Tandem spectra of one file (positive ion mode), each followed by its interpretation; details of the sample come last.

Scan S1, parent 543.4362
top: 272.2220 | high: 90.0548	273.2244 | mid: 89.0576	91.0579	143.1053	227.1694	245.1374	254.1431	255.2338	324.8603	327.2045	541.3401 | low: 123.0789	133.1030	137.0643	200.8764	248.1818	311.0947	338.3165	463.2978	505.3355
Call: Composition C30H59N2O6+; not identified further. A better scan would help confirm this. Confidence 0.97. Observed at 352 s.

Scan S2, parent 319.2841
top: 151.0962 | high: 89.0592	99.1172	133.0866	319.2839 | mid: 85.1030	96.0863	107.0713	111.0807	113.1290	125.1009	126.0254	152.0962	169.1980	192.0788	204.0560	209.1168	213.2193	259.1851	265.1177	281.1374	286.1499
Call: Likely formula C18H38O4 ([M+H]+, ion C18H39O4+). Some main peaks are unassigned, so the spectrum may be mixed. Observed at 356 s.

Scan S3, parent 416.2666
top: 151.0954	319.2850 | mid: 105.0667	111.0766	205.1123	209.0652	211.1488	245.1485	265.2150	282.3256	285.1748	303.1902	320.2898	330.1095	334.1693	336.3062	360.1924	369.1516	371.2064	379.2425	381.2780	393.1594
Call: Likely formula C18H38O7S ([M+NH4]+, ion C18H42NO7S+). This ion alone may not settle the call. Confidence 0.87. Observed at 358 s.

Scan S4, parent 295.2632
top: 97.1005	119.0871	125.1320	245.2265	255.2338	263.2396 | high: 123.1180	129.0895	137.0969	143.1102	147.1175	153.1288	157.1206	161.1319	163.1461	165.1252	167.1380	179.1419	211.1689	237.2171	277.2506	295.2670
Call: Ion formula probably C19H35O2+. Confidence 0.86. Observed at 435 s.

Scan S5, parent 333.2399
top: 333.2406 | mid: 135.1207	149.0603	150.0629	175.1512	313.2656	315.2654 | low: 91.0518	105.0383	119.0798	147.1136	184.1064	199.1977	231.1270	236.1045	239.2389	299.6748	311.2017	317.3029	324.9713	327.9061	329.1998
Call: Ion formula probably C19H34NaO3+. This ion alone may not settle the call. Observed at 445 s.

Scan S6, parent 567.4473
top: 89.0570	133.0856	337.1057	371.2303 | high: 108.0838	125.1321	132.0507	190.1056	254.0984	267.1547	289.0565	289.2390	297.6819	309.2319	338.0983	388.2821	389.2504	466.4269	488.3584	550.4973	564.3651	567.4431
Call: Composition C30H63O9+; not identified further. A better scan would help confirm this. Some main peaks are unassigned, so the spectrum may be mixed. Observed at 445 s.

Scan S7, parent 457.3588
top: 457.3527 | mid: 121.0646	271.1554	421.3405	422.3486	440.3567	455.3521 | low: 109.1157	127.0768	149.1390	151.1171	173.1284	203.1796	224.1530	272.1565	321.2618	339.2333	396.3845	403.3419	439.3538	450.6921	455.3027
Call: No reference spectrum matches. No formula scored well. Fragments with one fitting formula: 149.1390 C5H17N4O+, 127.0768 C7H11O2+. Observed at 446 s.

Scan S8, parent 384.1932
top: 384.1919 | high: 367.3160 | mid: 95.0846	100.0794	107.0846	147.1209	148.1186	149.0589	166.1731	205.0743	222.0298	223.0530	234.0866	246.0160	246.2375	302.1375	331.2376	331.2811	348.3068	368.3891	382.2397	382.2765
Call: Ion formula probably C24H27NNaO2+. This ion alone may not settle the call. Observed at 448 s.

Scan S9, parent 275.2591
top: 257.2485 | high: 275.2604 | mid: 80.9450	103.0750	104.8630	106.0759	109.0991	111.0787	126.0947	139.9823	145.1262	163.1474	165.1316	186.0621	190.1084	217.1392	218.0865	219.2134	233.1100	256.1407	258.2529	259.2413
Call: Ion formula probably C16H35O3+. Some main peaks are unassigned, so the spectrum may be mixed. Observed at 465 s.

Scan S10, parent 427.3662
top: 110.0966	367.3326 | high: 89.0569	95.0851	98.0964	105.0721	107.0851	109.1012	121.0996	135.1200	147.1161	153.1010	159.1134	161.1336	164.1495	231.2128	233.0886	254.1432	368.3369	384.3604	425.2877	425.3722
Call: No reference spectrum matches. Candidate ion formulas, none certain: C23H47N4O3+ (score 0.13, explains 68%). Mass differences fit HNCO to 384.3604. Fragments with one fitting formula: 161.1336 C12H17+, 110.0966 C7H12N+, 98.0964 C6H12N+. Observed at 474 s.

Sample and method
Sample origin: Homo sapiens
Acquired on: maXis (Bruker Daltonics maXis series)
Preparation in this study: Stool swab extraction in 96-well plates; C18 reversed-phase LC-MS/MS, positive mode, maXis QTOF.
Material: human stool
Data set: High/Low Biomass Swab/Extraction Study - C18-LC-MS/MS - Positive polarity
Keywords: HighBiomass, LowBiomass
Repository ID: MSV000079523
